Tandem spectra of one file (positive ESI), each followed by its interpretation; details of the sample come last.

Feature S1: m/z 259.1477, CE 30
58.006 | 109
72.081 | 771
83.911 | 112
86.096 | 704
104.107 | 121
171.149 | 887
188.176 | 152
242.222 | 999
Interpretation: Ion formula probably C12H23N2O2S+. A better scan would help confirm this. Confidence 0.70. It comes off at 9.6 min.
Fragment ions: 171.149 C9H19N2O+; 104.107 C5H14NO+; 86.096 C5H12N+; 72.081 C4H10N+

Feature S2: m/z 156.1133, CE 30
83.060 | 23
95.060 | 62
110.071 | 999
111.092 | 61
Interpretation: Ion C7H14N3O+, likely [M+H]+ of C7H13N3O; structure open. Confidence 0.89. The spectrum may be mixed. It comes off at 9.6 min.
Fragment ions: 111.092 C6H11N2+; 110.071 C5H8N3+; 95.060 C5H7N2+

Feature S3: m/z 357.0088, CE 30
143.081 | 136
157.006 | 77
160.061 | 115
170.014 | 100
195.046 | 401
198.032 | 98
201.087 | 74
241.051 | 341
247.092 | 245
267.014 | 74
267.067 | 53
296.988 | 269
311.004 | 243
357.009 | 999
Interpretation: Precursor loses CH2O2 to 311.004, C2H4O2 to 296.988. By mass alone: 143.081 C6H11N2O2+. It comes off at 9.7 min.

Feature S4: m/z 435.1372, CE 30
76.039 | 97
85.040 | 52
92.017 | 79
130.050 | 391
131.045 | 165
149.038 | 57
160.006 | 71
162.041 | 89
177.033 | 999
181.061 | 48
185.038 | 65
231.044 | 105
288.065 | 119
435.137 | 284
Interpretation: Ranked ion formulas (unconfirmed): C16H27N4O6S2+, score 0.65. If right, neutral C16H26N4O6S2, [M+H]+. If C16H27N4O6S2+: peaks explained: 288.065 C10H14N3O5S+, 181.061 C8H9N2O3+, 160.006 C5H6NO3S+, 131.045 C4H7N2O3+, 130.050 C5H8NO3+, 92.017 C2H6NOS+, 85.040 C3H5N2O+, 76.039 C2H6NO2+. It comes off at 9.6 min.

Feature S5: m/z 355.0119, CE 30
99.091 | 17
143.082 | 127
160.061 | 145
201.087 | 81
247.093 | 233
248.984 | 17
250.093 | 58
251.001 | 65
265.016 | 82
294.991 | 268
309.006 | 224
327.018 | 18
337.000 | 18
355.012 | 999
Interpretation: Precursor loses CH2O2 to 309.006, C2H4O2 to 294.991. By mass alone: 143.082 C6H11N2O2+, 99.091 C5H11N2+. It comes off at 9.7 min.

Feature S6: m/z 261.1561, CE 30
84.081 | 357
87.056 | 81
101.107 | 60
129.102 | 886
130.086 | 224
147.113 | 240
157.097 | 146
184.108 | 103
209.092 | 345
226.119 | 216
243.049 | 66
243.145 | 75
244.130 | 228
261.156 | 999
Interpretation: [M+H]+ of C10H20N4O4; a weak lead is Asparaginyl-Lysine, NCCCCC(NC(=O)C(N)CC(N)=O)C(=O)O or something close to it. Likely class: Carboxylic acids and derivatives. Confidence 0.62. It comes off at 9.8 min.
Structure candidates for C10H20N4O4 [M+H]+, most likely first: 0.62 Asparaginyl-Lysine, NCCCCC(NC(=O)C(N)CC(N)=O)C(=O)O; 0.38 something else
Fragment ions: 261.156 precursor; 244.130 C10H18N3O4+; 243.145 C10H19N4O3+; 226.119 C10H16N3O3+; 184.108 C8H14N3O2+; 157.097 C7H13N2O2+; 147.113 C6H15N2O2+; 130.086 C6H12NO2+; 129.102 C6H13N2O+; 101.107 C5H13N2+; 87.056 C3H7N2O+; 84.081 C5H10N+

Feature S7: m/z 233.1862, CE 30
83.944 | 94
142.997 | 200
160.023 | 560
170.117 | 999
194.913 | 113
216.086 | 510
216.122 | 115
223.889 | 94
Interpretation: Ion formula probably C11H25N2O3+. It comes off at 9.7 min.

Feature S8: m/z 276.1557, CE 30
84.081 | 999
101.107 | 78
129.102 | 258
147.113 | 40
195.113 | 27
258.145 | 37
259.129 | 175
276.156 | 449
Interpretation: [M+H]+ of C11H21N3O5; a weak lead is lysylglutamic acid, NCCCCC(N)C(=O)NC(CCC(=O)O)C(=O)O or something close to it. Likely class: Carboxylic acids and derivatives. Confidence 0.52. It comes off at 9.7 min.
Structure candidates for C11H21N3O5 [M+H]+, most likely first: 0.52 lysylglutamic acid, NCCCCC(N)C(=O)NC(CCC(=O)O)C(=O)O; 0.03 gamma-Glutamyllysine, NCCCCC(NC(=O)CCC(N)C(=O)O)C(=O)O; 0.45 something else
Fragment ions: 276.156 precursor; 259.129 C11H19N2O5+; 147.113 C6H15N2O2+; 129.102 C6H13N2O+; 101.107 C5H13N2+; 84.081 C5H10N+

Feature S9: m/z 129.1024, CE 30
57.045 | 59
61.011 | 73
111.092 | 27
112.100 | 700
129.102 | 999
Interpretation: Ion C6H13N2O+, likely [M+H]+ of C6H12N2O; structure open. Confidence 0.86. It comes off at 9.6 min.
Structure candidates for C6H12N2O [M+H]+, most likely first: 0.18 N-(3,4,5,6-tetrahydro-2H-azepin-7-yl)hydroxylamine, ONC1=NCCCCC1; 0.07 1-oxido-4-aza-1-azoniabicyclo[2.2.2]octane, [O-][N+]12CCN(CC1)CC2; 0.75 something else
Fragment ions: 129.102 precursor; 57.045 C2H5N2+

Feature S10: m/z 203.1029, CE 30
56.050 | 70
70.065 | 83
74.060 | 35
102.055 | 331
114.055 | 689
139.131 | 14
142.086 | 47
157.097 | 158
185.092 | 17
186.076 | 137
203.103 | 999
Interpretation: Tentatively 1-(3-amino-3-carboxypropyl)azetidine-2-carboxylic acid, NC(CCN1CCC1C(=O)O)C(=O)O (C8H14N2O4, [M+H]+). Likely class: Carboxylic acids and derivatives. Confidence 0.53. It comes off at 9.6 min.
Structure candidates for C8H14N2O4 [M+H]+, most likely first: 0.53 1-(3-amino-3-carboxypropyl)azetidine-2-carboxylic acid, NC(CCN1CCC1C(=O)O)C(=O)O; 0.47 something else
Fragment ions: 203.103 precursor; 186.076 C8H12NO4+; 157.097 C7H13N2O2+; 142.086 C7H12NO2+; 114.055 C5H8NO2+; 102.055 C4H8NO2+; 74.060 C3H8NO+; 70.065 C4H8N+; 56.050 C3H6N+

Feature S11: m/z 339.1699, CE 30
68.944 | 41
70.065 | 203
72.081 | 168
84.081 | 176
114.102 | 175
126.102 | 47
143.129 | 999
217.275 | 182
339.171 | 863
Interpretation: Ranked ion formulas (unconfirmed): C12H27N4O5S+, score 0.69. If right, neutral C12H26N4O5S, [M+H]+. If C12H27N4O5S+: main product ions: 143.129 C6H15N4+, 126.102 C6H12N3+, 114.102 C5H12N3+, 84.081 C5H10N+, 72.081 C4H10N+, 70.065 C4H8N+. It comes off at 9.7 min.

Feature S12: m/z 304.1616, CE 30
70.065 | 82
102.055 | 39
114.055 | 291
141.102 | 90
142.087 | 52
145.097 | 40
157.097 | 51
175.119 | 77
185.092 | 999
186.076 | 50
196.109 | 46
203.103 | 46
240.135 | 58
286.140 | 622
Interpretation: Ion C11H22N5O5+, likely [M+H]+ of C11H21N5O5; structure open. Likely class: Carboxylic acids and derivatives. A better scan would help confirm this. Confidence 0.92. The spectrum may be mixed. It comes off at 9.7 min.
Structure candidates for C11H21N5O5 [M+H]+, most likely first: 0.13 gamma-Glutamylarginine, N=C(N)NCCCC(NC(=O)CCC(N)C(=O)O)C(=O)O; 0.10 N=C(N)NCCCC(NC(CCC(N)=O)C(=O)O)C(=O)O (in silico); 0.77 something else
Fragment ions: 203.103 C8H15N2O4+; 196.109 C9H14N3O2+; 186.076 C8H12NO4+; 185.092 C8H13N2O3+; 175.119 C6H15N4O2+; 157.097 C7H13N2O2+; 145.097 C6H13N2O2+; 142.087 C7H12NO2+; 141.102 C7H13N2O+; 114.055 C5H8NO2+; 70.065 C4H8N+

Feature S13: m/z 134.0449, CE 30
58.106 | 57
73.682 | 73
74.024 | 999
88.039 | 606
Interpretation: C4H7NO4, seen as [M+H]+; assigned to Aspartic acid, NC(CC(=O)O)C(=O)O. Likely class: Carboxylic acids and derivatives. Confidence 0.93. It comes off at 9.7 min.
Structure candidates for C4H7NO4 [M+H]+, most likely first: 0.93 Aspartic acid, NC(CC(=O)O)C(=O)O; 0.07 something else
Fragment ions: 88.039 C3H6NO2+; 74.024 C2H4NO2+

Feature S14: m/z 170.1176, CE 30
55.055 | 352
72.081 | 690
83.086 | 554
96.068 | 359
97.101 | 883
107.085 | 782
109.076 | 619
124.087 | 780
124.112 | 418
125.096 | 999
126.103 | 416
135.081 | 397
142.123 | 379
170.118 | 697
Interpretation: Ion formula probably C9H16NO2+. Confidence 0.83. The spectrum may be mixed. It comes off at 9.6 min.
Fragment ions: 170.118 precursor; 142.123 C8H16NO+; 135.081 C9H11O+; 125.096 C8H13O+; 124.112 C8H14N+; 107.085 C8H11+; 97.101 C7H13+; 83.086 C6H11+; 72.081 C4H10N+; 55.055 C4H7+

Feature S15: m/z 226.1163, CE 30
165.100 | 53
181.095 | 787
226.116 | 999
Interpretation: Ion formula probably C8H17N3NaO3+. Likely class: Carboxylic acids and derivatives. Confidence 0.90. It comes off at 9.6 min.
Structure candidates for C8H17N3O3 [M+Na]+, most likely first: 0.30 lysylglycine, NCCCCC(N)C(=O)NCC(=O)O; 0.09 5-amino-2-(3-aminopropanoylamino)pentanoic acid, NCCCC(NC(=O)CCN)C(=O)O; 0.08 GK dipeptide, NCCCCC(NC(=O)CN)C(=O)O; 0.53 something else
Fragment ions: 226.116 precursor; 181.095 C7H14N2NaO2+; 165.100 C7H14N2NaO+

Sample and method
Sample origin: Arabidopsis thaliana
Mass spectrometer: Thermo Q Exactive HF hybrid Orbitrap
Material: plant tissue
Method: HILIC amide, positive mode
Dataset: Arabidopsis Nit1 knockout metabolomics
